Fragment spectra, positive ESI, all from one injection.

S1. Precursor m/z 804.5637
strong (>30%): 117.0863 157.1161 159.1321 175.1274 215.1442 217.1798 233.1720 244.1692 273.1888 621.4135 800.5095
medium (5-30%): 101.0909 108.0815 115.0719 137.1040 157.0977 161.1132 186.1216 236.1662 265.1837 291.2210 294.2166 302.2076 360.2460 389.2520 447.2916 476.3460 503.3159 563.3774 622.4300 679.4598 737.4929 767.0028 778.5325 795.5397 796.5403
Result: Best ion formula, uncertain: C45H79N3O7P+. Another ion of the same compound would help confirm this. (p = 0.59). tR 6.3 min.
Fragment ions: m/z 737.4929 C44H70N2O5P+ loss of CH9NO2; m/z 679.4598 C39H68O7P+; m/z 622.4300 C34H61N3O5P+; m/z 503.3159 C26H48O7P+; m/z 244.1692 C16H22NO+; m/z 215.1442 C15H19O+; m/z 186.1216 C8H16N3O2+; m/z 157.0977 C7H13N2O2+; m/z 108.0815 C7H10N+

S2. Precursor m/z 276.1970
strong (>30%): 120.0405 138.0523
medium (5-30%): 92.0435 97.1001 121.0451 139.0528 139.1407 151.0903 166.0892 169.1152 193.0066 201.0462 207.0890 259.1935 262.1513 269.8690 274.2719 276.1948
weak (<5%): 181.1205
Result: Ion formula C17H26NO2+; adduct and structure open. Some main peaks are unassigned, so the spectrum may be mixed. tR 6.6 min.

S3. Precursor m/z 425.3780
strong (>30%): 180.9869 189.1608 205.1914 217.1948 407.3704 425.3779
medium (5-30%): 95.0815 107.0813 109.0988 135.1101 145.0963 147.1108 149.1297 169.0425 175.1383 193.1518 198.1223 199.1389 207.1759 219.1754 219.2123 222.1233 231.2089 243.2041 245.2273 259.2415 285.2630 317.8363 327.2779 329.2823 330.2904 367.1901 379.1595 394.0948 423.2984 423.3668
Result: Best ion formula, uncertain: C30H49O+. Some main peaks are unassigned, so the spectrum may be mixed. tR 6.7 min.

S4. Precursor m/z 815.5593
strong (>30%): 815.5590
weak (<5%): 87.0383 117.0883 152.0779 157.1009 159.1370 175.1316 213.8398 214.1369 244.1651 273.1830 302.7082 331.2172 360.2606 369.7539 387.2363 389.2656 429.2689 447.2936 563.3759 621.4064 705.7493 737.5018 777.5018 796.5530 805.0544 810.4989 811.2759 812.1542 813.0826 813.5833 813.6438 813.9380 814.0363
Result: Best ion formula, uncertain: C46H81NaO8P+. Another ion of the same compound would help confirm this. tR 6.4 min.

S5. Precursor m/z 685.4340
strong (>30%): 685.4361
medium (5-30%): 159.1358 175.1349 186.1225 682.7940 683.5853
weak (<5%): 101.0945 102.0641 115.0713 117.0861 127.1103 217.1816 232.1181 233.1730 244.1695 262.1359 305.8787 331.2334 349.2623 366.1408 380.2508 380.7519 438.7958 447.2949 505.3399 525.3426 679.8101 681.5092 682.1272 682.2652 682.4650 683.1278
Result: Ion formula C42H63NaO4P+; adduct and structure open. Another ion of the same compound would help confirm this. tR 6.4 min.

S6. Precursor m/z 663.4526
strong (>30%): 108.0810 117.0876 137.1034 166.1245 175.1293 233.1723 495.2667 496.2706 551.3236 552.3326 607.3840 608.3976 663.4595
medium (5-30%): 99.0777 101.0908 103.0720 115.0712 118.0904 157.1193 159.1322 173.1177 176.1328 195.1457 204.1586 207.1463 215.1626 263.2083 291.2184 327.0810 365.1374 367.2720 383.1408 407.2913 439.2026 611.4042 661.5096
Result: Precursor loses C4H8 to 607.3840. Fragments with one fitting formula: 108.0810 C7H10N+. No confident formula. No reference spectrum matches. tR 6.3 min.

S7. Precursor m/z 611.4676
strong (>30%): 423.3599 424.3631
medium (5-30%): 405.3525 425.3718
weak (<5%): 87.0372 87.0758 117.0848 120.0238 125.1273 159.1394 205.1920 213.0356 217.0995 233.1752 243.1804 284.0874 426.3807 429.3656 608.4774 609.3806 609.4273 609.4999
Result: Ion C39H63O5+, likely [M+H]+ of C39H62O5; structure open. Likely class: Prenol lipids. A better scan would help confirm this. (p = 0.81). tR 6.2 min.
Fragment ions: m/z 425.3718 C30H49O+; m/z 423.3599 C30H47O+

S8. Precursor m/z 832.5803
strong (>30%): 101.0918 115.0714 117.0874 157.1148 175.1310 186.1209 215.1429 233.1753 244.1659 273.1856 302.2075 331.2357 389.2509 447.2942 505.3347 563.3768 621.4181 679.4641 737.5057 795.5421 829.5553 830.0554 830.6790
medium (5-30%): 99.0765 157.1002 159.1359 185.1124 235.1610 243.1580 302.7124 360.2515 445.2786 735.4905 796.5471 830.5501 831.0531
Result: Best ion formula, uncertain: C48H83NO8P+. A better scan would help confirm this. tR 6.5 min.

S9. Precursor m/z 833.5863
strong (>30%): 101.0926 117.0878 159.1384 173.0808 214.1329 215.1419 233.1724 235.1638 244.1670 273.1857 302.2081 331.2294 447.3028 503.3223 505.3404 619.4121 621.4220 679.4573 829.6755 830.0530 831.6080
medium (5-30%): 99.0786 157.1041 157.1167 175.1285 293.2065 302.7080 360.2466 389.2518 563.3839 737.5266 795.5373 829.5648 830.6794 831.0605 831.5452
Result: Best ion formula, uncertain: C48H83NO8P+. What was isolated is the M+1 isotope of that ion. (p = 0.53). tR 6.5 min.

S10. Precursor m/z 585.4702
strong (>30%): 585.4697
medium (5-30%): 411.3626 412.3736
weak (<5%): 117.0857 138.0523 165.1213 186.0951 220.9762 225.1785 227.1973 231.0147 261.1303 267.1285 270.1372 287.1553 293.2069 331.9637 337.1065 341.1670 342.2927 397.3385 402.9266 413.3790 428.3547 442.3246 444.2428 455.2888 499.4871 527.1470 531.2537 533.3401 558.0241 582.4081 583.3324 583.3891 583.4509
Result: Ion formula C32H66NaO7+; adduct and structure open. Another ion of the same compound would help confirm this. tR 6.4 min.

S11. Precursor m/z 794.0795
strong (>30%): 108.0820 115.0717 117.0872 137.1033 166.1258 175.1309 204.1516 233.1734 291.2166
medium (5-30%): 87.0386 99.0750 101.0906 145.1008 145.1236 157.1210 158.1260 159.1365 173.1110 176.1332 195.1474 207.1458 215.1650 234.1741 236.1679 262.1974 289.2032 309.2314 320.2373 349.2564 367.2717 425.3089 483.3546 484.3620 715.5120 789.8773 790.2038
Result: Fragments with one fitting formula: 145.1008 C11H13+, 108.0820 C7H10N+. No confident formula. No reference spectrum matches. tR 6.4 min.

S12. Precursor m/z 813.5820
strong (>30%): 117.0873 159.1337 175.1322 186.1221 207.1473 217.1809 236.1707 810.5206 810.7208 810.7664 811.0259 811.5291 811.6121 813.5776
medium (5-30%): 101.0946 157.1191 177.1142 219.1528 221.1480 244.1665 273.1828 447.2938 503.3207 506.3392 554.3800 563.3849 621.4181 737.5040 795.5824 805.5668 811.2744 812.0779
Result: Best ion formula, uncertain: C47H83NaO7P+. Another ion of the same compound would help confirm this. tR 6.4 min.

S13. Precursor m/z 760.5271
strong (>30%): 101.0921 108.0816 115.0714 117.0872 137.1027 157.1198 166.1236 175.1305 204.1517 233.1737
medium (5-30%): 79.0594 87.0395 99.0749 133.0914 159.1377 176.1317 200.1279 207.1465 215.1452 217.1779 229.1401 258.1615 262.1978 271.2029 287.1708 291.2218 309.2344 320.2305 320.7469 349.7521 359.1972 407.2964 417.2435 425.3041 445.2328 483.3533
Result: Fragments with one fitting formula: 166.1236 C10H16NO+, 108.0816 C7H10N+. No confident formula. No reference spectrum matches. tR 6.3 min.

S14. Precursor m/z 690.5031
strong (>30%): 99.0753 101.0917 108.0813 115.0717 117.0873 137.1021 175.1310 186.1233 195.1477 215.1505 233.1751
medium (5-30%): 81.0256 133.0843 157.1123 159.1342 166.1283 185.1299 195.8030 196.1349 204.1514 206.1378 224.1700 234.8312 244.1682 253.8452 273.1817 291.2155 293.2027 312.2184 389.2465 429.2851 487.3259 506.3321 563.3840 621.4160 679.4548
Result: Best ion formula, uncertain: C33H72NO13+. The call may need more than this one scan. Some main peaks are unassigned, so the spectrum may be mixed. tR 6.8 min.

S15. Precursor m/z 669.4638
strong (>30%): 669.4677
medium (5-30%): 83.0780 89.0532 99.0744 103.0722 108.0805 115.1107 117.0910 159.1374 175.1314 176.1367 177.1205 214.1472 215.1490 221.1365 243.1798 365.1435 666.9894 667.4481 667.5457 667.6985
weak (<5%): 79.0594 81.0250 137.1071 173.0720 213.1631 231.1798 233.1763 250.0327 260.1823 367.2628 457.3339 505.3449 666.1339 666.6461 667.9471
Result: Fragments with one fitting formula: 137.1071 C8H13N2+, 108.0805 C7H10N+. No confident formula. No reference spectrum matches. tR 6.6 min.

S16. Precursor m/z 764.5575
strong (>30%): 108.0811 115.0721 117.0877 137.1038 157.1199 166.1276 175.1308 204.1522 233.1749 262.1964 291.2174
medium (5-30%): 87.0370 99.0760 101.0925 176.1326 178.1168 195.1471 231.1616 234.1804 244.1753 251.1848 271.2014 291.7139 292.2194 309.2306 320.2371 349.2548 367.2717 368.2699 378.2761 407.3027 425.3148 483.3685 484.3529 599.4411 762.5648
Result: Tentatively the lipid HexCer 36:2;O3 (C42H79NO9, [M+Na]+). Another ion of the same compound would help confirm this. (p = 0.64). tR 6.2 min.
Fragment ions: m/z 599.4411 C32H64NaO8+; m/z 320.2371 C23H30N+; m/z 291.2174 C15H31O5+; m/z 271.2014 C17H28NaO+; m/z 251.1848 C12H27O5+; m/z 233.1749 C12H25O4+; m/z 175.1308 C9H19O3+; m/z 157.1199 C9H17O2+; m/z 108.0811 C7H10N+

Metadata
Species: Homo sapiens
MS platform: maXis
Clinical group: healthy
Material: skin
Study: DrugMetabolism
